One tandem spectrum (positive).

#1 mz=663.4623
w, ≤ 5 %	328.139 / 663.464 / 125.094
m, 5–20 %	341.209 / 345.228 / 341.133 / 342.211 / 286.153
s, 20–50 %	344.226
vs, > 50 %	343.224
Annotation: Best ion formula, uncertain: C40H64NaO6+. Retention time: 215 s.

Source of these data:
Organism: Cyanobacteria
MS platform: maXis
Preparation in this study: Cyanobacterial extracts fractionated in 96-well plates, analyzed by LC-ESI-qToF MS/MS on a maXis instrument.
Method: LC-ESI-qToF MS/MS, maXis
Data set: Cyanobacteria
